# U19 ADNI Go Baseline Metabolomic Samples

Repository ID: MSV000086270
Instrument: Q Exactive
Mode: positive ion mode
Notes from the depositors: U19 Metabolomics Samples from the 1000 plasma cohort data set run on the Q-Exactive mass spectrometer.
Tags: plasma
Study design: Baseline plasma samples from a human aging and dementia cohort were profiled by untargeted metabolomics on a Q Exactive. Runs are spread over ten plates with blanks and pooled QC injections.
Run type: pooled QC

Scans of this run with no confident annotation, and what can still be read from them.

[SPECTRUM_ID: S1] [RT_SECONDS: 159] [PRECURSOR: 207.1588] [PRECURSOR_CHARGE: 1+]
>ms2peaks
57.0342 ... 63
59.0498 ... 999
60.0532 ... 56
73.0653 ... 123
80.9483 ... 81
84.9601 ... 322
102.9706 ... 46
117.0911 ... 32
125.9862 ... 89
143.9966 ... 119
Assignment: Likely formula C10H22O4 ([M+H]+, ion C10H23O4+). Likely class: Organooxygen compounds. (p = 0.73).
Peak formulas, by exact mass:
  57.0342 C3H5O+
  59.0498 C3H7O+
  73.0653 C4H9O+
Chance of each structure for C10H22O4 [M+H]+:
  COCC(C)OCC(C)OCC(C)O 30%
  3-[3-(3-methoxypropoxy)propoxy]propan-1-ol, COCCCOCCCOCCCO 4%
  2-[2-(2-methoxypropoxy)propoxy]propan-1-ol, COC(C)COC(C)COC(C)CO 4%
  1-[2-(2-methoxypropoxy)propoxy]propan-2-ol, COC(C)COC(C)COCC(C)O 3%
  other 59%

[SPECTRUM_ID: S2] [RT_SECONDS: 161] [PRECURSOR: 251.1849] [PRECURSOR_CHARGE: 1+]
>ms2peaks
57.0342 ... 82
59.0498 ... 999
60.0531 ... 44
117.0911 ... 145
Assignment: [M+H]+ of C12H26O5; best candidate, uncertain: Tetrapropylene glycol, CC(O)COC(C)COC(C)COC(C)CO. Likely class: Organooxygen compounds. (p = 0.53).
Peak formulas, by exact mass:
  57.0342 C3H5O+
  59.0498 C3H7O+
  117.0911 C6H13O2+
Chance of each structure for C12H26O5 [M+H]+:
  Tetrapropylene glycol, CC(O)COC(C)COC(C)COC(C)CO 53%
  CC(O)COCC(C)OC(C)COCC(C)O 7%
  1-[2-[2-(2-hydroxypropoxy)propoxy]propoxy]propan-2-ol, CC(O)COCC(C)OCC(C)OCC(C)O 6%
  3-[3-[3-(3-hydroxypropoxy)propoxy]propoxy]propan-1-ol, OCCCOCCCOCCCOCCCO 4%
  other 30%

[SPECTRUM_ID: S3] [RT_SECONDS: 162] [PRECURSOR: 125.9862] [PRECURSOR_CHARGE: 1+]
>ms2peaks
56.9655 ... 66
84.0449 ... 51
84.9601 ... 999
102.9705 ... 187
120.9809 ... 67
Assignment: Probably not a sample metabolite as such: calcium adduct ion, CaC3H4NO2+. (p = 0.65)

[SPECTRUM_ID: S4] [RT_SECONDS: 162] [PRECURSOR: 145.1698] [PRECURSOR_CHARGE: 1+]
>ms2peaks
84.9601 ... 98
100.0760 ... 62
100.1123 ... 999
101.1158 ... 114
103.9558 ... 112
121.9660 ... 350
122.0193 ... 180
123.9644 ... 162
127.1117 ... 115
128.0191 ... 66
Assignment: Likely formula C8H20N2 ([M+H]+, ion C8H21N2+). Some main peaks are unassigned, so the spectrum may be mixed.

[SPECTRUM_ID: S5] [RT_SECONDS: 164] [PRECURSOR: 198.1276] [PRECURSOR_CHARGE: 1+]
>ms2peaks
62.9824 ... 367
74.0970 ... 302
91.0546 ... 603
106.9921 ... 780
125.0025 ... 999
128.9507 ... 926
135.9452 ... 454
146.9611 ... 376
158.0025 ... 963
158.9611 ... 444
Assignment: Tentative composition C14H16N+. Some main peaks are unassigned, so the spectrum may be mixed.

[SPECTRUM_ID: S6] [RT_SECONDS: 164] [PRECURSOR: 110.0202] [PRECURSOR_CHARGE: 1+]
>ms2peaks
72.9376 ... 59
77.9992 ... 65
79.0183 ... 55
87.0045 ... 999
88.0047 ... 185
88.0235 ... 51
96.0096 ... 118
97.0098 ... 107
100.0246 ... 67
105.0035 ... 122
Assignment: Probably not a sample metabolite as such: magnesium adduct ion, MgC2H4N3O+. (p = 0.91)

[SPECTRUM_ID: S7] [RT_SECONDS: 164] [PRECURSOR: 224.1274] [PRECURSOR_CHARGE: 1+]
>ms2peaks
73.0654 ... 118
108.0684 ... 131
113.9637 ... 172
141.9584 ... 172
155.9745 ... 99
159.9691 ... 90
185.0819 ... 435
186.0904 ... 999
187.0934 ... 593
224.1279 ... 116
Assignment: Tentative composition C12H18NO3+. The call may need more than this one scan.

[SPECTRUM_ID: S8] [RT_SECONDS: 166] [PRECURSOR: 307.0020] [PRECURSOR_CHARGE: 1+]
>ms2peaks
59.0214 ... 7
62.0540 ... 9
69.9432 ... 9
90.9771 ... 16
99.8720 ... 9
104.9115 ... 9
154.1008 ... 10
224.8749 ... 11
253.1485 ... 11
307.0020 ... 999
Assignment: Composition C10H9ClN4NaO2S+; not identified further. Another ion of the same compound would help confirm this.
